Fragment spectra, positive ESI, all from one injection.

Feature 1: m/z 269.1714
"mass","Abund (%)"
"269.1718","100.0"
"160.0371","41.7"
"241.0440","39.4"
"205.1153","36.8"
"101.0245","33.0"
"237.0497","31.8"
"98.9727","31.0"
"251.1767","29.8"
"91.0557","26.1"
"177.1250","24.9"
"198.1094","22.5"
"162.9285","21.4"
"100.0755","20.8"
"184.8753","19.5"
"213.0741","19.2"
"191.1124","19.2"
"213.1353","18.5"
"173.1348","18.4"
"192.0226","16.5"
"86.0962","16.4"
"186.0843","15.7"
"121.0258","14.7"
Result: By mass alone: 86.0962 C5H12N+. Commonly read as 86.0962 (leucine or isoleucine immonium), though other structures fit. No formula scored well. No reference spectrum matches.

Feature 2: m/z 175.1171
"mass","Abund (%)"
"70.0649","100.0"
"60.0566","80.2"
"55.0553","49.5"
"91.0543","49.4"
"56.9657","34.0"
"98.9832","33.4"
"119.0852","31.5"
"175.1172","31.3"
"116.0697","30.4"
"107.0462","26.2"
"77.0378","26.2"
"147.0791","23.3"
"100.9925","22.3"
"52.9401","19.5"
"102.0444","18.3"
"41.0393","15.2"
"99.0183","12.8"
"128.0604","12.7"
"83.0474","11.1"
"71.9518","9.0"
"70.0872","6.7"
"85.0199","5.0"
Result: By mass alone: 116.0697 C5H10NO2+, 70.0649 C4H8N+, 55.0553 C4H7+, 41.0393 C3H5+. Commonly read as 70.0649 (proline immonium), though other structures fit. No formula scored well. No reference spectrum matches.

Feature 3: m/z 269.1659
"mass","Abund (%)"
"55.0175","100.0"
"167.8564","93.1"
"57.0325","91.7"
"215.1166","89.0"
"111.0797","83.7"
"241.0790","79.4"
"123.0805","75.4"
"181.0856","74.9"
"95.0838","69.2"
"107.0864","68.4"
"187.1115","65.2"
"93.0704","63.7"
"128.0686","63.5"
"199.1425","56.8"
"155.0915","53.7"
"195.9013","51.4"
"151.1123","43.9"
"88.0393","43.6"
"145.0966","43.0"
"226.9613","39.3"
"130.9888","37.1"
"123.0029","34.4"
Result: By mass alone: 151.1123 C10H15O+, 107.0864 C8H11+, 93.0704 C7H9+, 57.0325 C3H5O+, 55.0175 C3H3O+. No formula scored well. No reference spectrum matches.

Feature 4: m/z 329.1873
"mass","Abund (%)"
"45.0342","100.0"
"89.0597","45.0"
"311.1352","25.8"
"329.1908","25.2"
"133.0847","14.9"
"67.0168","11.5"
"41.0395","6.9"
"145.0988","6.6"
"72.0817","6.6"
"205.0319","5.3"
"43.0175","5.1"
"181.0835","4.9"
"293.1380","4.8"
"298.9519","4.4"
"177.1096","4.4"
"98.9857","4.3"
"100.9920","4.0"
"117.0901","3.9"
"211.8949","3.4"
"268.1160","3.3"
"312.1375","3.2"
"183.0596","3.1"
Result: By mass alone: 89.0597 C4H9O2+, 72.0817 C4H10N+, 45.0342 C2H5O+, 43.0175 C2H3O+, 41.0395 C3H5+. Commonly read as 89.0597 (polyethylene glycol unit), though other structures fit. No formula scored well. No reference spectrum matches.

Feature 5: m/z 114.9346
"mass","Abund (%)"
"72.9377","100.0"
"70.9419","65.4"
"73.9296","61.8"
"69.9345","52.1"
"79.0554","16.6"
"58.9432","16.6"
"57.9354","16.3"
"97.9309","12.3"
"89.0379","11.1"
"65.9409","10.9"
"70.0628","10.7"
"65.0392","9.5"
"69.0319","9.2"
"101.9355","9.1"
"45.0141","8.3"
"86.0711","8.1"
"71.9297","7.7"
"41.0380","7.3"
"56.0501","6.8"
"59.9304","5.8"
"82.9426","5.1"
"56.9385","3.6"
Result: Likely inorganic or metal-containing ion. (p = 0.80).

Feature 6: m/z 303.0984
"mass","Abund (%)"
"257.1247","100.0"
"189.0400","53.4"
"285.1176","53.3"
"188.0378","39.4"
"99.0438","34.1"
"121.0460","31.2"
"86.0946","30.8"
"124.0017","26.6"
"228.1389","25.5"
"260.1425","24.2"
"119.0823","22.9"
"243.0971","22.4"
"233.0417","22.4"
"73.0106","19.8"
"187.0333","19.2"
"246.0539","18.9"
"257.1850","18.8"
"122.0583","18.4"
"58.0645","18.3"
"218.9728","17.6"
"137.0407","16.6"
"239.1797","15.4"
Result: By mass alone: 58.0645 C3H8N+. No formula scored well. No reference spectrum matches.

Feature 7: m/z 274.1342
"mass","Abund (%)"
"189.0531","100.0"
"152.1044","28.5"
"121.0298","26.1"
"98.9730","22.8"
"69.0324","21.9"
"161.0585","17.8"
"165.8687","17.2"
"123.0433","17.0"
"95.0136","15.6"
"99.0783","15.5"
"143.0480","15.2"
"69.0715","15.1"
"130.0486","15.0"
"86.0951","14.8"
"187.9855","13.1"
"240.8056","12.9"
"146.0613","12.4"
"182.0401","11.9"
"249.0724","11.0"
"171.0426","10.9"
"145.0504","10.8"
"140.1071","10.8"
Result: By mass alone: 95.0136 C5H3O2+, 86.0951 C5H12N+. No formula scored well. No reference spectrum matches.

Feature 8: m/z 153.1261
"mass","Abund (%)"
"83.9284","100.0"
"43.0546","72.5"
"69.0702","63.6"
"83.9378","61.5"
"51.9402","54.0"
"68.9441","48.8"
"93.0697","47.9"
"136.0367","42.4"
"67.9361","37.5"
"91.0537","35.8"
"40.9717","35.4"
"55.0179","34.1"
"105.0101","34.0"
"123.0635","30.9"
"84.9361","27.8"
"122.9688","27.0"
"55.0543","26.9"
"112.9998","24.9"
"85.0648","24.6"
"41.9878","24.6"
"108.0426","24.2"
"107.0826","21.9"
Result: By mass alone: 93.0697 C7H9+, 69.0702 C5H9+, 55.0543 C4H7+, 55.0179 C3H3O+, 43.0546 C3H7+. No formula scored well. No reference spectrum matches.

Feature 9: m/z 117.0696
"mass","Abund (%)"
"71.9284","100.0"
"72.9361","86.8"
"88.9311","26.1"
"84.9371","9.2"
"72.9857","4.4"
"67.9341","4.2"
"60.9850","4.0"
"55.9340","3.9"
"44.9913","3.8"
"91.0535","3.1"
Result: Ion formula probably C9H9+. This spectrum alone may not be enough to confirm it. Some main peaks are unassigned, so the spectrum may be mixed.

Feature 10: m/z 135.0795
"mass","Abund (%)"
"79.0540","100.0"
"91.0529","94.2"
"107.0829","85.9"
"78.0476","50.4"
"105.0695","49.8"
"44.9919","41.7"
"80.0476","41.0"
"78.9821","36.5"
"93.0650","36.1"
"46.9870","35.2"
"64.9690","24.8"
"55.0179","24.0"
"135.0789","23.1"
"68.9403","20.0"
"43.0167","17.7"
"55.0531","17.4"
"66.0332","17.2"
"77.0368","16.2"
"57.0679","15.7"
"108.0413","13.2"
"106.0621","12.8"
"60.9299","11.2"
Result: Ion formula probably C9H11O+. This spectrum alone may not be enough to confirm it.

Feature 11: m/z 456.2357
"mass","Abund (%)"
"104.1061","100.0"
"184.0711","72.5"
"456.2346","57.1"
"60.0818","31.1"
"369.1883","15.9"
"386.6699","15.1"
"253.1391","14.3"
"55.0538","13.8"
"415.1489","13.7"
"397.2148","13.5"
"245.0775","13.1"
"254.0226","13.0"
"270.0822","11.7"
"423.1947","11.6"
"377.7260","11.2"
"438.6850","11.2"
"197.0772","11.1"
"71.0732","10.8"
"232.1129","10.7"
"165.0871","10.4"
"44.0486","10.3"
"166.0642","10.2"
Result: Tentatively the lipid LPC 11:1;O2 (C19H38NO9P, [M+H]+).

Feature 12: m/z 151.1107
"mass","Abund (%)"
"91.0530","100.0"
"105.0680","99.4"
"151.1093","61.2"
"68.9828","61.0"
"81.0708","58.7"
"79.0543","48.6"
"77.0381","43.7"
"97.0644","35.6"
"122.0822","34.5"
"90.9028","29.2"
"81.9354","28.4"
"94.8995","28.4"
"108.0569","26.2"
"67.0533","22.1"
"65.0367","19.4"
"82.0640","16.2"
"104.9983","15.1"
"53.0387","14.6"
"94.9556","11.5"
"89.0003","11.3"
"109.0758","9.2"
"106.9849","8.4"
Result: Neutral losses: C2H6O to 105.0680. By mass alone: 109.0758 C6H9N2+, 81.0708 C6H9+, 79.0543 C6H7+, 77.0381 C6H5+, 53.0387 C4H5+. No formula scored well. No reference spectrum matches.

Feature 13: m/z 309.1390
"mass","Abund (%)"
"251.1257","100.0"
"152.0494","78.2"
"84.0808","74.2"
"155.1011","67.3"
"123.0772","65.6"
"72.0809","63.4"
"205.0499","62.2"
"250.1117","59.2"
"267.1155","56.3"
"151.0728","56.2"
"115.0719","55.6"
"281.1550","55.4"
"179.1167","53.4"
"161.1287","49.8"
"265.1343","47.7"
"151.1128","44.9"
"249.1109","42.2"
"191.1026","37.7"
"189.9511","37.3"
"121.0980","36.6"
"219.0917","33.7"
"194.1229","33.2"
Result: By mass alone: 84.0808 C5H10N+, 72.0809 C4H10N+. Commonly read as 84.0808 (lysine or pipecolate immonium), though other structures fit. No formula scored well. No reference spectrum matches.

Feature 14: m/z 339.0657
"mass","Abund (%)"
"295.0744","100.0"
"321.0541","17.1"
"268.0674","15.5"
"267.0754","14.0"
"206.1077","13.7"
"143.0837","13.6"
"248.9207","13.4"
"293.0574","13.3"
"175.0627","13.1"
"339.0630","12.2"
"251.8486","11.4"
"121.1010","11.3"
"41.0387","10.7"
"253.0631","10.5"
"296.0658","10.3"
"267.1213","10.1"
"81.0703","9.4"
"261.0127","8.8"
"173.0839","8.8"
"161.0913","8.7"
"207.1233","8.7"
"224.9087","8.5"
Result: Neutral losses: H2O to 321.0541, CO2 to 295.0744, C3H2O3 to 253.0631. By mass alone: 121.1010 C9H13+, 81.0703 C6H9+, 41.0387 C3H5+. Formula candidates: C14H15N2O6S+ (68% of fragment height). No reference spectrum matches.

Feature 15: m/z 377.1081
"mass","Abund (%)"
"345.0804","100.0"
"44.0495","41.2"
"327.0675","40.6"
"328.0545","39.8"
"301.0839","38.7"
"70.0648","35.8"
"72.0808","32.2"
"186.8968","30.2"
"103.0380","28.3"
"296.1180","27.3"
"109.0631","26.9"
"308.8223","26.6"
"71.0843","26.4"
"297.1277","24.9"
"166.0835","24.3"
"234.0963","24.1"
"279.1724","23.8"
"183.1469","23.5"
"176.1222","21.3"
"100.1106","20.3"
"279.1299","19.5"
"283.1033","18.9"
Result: Neutral losses: CH4O to 345.0804, H3PO4 to 279.1299. By mass alone: 103.0380 C4H7O3+, 72.0808 C4H10N+, 71.0843 C5H11+, 70.0648 C4H8N+, 44.0495 C2H6N+. Commonly read as 70.0648 (proline immonium), though other structures fit. No formula scored well. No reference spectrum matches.

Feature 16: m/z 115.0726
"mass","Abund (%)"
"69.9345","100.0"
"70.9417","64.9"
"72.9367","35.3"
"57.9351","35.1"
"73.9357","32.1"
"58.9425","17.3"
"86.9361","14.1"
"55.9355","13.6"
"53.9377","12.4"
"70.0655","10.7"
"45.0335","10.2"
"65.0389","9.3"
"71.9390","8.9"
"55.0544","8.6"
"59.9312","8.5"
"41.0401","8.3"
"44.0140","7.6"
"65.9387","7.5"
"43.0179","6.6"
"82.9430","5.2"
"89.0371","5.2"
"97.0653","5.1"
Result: By mass alone: 70.0655 C4H8N+, 45.0335 C2H5O+, 43.0179 C2H3O+. No formula scored well. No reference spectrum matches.

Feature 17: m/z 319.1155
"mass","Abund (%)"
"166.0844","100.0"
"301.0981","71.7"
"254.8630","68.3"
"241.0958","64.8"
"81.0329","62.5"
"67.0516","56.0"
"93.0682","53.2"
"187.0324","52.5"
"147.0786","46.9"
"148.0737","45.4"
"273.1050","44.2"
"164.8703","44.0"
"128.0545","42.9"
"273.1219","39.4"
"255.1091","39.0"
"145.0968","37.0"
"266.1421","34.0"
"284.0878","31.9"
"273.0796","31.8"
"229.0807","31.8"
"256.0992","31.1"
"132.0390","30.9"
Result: Ion formula probably C15H20NaO6+. Some main peaks are unassigned, so the spectrum may be mixed.

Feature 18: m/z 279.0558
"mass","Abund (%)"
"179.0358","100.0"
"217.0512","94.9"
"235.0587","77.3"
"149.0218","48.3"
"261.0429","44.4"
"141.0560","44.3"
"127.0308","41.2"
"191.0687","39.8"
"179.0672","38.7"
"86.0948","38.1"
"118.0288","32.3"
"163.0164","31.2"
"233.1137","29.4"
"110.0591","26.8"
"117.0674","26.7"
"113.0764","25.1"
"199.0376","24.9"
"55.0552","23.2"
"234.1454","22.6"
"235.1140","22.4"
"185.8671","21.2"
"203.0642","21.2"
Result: By mass alone: 55.0552 C4H7+. No formula scored well. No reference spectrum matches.

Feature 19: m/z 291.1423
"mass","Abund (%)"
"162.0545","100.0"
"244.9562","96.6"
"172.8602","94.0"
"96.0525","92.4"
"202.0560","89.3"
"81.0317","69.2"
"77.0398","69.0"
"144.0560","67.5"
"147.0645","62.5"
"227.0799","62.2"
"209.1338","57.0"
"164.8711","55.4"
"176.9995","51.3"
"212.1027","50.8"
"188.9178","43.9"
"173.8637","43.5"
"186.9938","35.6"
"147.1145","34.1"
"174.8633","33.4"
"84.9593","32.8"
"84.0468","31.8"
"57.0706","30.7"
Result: By mass alone: 57.0706 C4H9+. No formula scored well. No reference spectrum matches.

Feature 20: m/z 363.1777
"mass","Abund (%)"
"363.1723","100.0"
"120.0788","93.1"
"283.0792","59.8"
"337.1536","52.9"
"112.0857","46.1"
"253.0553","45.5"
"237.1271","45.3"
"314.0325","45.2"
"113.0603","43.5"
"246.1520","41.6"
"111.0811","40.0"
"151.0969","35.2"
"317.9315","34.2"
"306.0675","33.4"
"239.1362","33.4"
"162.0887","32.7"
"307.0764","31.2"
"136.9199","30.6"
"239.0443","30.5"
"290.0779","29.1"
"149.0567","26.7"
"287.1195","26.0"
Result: By mass alone: 113.0603 C6H9O2+, 111.0811 C7H11O+. No formula scored well. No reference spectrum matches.

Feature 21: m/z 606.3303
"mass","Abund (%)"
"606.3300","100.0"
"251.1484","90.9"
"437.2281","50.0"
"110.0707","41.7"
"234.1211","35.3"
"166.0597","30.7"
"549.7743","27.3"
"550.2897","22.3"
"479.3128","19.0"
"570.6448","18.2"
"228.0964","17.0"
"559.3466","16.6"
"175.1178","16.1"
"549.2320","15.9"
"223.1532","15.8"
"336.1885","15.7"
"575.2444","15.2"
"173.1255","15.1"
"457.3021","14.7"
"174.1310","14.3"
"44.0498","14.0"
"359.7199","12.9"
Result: By mass alone: 44.0498 C2H6N+. No formula scored well. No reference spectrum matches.

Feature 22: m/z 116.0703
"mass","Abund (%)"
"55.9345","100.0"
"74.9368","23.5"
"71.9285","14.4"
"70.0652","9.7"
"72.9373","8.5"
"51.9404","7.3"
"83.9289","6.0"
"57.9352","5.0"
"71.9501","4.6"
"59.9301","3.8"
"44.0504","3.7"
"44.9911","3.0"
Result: The ion is C5H10NO2+. Some main peaks are unassigned, so the spectrum may be mixed.

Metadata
Sample origin: Homo sapiens
Acquired on: 6545 Q-TOF LC/MS
Study: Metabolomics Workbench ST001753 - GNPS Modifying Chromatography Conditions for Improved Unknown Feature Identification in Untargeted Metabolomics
